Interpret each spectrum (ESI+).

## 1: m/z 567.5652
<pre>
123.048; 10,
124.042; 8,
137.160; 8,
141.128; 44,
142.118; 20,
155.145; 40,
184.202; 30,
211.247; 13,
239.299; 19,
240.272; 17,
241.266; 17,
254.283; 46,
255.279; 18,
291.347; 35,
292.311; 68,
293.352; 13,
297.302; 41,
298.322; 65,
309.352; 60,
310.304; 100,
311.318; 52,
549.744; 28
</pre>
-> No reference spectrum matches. No confident formula. Low-mass fragments fit 155.145 C10H19O+, 141.128 C9H17O+. RT = 1519 s

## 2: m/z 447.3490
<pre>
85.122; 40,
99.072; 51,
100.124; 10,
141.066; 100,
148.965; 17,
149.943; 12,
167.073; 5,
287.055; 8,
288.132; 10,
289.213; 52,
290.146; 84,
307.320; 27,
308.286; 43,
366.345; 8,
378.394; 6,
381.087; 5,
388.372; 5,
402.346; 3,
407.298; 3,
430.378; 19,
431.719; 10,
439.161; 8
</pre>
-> Tentative composition C28H47O4+. Much of the strong signal is not assigned to this ion. RT = 1591 s

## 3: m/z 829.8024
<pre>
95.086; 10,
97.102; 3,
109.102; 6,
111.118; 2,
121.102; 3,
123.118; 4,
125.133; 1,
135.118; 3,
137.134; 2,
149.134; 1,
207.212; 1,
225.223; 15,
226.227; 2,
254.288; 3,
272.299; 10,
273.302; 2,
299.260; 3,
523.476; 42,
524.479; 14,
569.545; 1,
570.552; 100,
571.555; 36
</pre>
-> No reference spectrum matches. No confident formula. Low-mass fragments fit 109.102 C8H13+, 95.086 C7H11+. RT = 1665 s

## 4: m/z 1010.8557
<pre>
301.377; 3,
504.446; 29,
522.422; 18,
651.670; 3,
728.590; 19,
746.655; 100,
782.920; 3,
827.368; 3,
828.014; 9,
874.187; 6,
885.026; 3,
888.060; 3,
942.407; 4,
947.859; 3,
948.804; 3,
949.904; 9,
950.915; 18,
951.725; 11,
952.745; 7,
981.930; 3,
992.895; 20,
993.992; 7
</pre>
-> Tentative composition C60H117NO8P+. RT = 1666 s

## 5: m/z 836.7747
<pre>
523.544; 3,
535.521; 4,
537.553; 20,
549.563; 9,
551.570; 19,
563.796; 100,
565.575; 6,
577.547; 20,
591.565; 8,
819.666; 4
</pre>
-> Tentative composition C52H102NO6+. Much of the strong signal is not assigned to this ion. RT = 1685 s

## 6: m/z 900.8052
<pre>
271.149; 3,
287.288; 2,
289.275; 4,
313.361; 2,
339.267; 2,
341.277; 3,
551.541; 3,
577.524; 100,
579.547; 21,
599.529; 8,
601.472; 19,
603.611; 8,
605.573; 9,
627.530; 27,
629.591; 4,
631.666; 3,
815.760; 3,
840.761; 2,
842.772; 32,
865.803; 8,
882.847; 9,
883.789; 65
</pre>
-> Tentative composition C57H106NO6+. RT = 1689 s

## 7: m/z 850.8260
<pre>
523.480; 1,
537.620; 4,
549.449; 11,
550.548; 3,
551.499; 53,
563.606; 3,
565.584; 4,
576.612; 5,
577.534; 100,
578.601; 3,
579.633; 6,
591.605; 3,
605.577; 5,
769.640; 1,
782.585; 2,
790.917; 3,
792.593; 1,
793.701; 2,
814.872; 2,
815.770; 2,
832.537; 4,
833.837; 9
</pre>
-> Ion formula C54H108NO5+; adduct and structure open. Much of the strong signal is not assigned to this ion. RT = 1757 s

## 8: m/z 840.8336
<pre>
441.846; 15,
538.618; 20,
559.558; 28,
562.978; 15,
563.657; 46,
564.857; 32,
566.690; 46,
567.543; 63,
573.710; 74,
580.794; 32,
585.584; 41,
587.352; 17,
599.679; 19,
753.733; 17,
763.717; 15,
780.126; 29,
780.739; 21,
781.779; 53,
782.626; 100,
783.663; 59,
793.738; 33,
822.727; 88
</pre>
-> Tentative composition C53H108NO5+. What was isolated is the M+2 isotope of that ion. RT = 1774 s

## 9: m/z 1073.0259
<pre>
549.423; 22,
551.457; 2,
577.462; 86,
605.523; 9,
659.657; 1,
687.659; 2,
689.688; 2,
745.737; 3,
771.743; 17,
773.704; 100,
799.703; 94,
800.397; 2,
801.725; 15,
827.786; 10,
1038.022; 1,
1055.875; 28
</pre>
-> Tentative composition C69H134NO6+. Much of the strong signal is not assigned to this ion. RT = 1894 s

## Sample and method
Organism or sample type: Homo sapiens
Instrument: LTQ Orbitrap Velos
Material: cells
Strain: HEK293T
Time: 48 h
Data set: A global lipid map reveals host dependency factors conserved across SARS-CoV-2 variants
